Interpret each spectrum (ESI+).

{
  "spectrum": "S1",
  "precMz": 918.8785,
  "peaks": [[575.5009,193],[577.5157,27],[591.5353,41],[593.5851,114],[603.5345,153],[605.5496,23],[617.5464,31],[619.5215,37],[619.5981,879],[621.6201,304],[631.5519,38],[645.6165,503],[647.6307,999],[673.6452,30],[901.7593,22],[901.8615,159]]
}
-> Best ion formula, uncertain: C59H116NO5+. RT = 11.5 min.
Annotated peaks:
- 591.5353: C38H71O4+
- 593.5851: C39H77O3+
- 621.6201: C41H81O3+
- 645.6165: C43H81O3+
- 647.6307: C43H83O3+
- 901.8615: C59H113O5+ (NH3 lost)

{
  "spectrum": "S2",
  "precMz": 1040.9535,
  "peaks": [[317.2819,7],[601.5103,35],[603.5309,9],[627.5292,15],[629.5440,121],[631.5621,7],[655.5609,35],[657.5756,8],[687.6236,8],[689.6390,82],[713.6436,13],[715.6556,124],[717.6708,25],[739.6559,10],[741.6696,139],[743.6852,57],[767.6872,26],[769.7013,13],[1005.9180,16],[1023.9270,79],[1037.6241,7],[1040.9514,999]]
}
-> Precursor loses NH3 to 1023.9270, H2O + NH3 to 1005.9180. RT = 11.6 min

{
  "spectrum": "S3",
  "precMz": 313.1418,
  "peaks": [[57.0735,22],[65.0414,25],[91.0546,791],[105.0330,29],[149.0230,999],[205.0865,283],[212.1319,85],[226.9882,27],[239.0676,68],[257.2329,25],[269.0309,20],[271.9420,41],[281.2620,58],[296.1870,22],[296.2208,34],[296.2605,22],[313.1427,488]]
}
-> Best ion formula, uncertain: C19H21O4+. This spectrum alone may not be enough to confirm it. RT = 11.6 min.
Structure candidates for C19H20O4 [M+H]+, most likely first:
- Benzyl butyl phthalate, CCCCOC(=O)c1ccccc1C(=O)OCc1ccccc1 0.48
- other 0.52
Annotated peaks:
- 91.0546: C7H7+
- 149.0230: C8H5O3+ (C11H16O lost)
- 205.0865: C12H13O3+ (C7H8O lost)
- 313.1427: C19H21O4+ precursor

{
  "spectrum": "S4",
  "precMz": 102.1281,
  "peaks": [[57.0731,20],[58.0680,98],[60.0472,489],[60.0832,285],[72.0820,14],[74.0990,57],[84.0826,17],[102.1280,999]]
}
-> Best ion formula, uncertain: C6H16N+. May be an in-source fragment. RT = 11.7 min

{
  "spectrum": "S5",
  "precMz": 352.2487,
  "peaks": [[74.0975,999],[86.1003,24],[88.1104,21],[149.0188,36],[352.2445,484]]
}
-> The ion is C20H34NO4+. This scan alone may not settle the call. RT = 11.7 min

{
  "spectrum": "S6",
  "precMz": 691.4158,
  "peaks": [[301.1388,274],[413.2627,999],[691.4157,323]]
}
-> Best ion formula, uncertain: C40H60NaO8+. This scan alone may not settle the call. RT = 11.8 min

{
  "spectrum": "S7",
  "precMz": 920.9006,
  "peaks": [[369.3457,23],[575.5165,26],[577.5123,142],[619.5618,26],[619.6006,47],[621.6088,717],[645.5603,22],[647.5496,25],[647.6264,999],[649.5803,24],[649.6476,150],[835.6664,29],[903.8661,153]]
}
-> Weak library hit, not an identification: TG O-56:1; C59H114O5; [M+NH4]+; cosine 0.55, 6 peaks. RT = 11.8 min

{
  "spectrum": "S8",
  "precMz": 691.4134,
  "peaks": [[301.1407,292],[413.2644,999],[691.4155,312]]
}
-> The ion is C40H60NaO8+. This scan alone may not settle the call. RT = 12.1 min.
Annotated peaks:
- 301.1407: C16H22NaO4+
- 413.2644: C24H38NaO4+
- 691.4155: C40H60NaO8+ precursor

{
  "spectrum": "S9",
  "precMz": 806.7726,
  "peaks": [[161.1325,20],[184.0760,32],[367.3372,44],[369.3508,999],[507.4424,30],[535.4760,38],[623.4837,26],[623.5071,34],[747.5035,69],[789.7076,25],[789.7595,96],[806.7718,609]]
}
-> Tentatively the lipid CE 28:2 (C55H96O2, [M+NH4]+). RT = 12.4 min.
Annotated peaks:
- 367.3372: C27H43+
- 369.3508: C27H45+
- 806.7718: C55H100NO2+ precursor

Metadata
Source: Homo sapiens
Sample: time: 24 hours; genotype: scrambled control; dose: 200 uM; medium: delipidated serum DMEM; material: cells; method: positive mode QTOF; treatment: BSA-oleic acid; strain: HuH-7_Lok
Data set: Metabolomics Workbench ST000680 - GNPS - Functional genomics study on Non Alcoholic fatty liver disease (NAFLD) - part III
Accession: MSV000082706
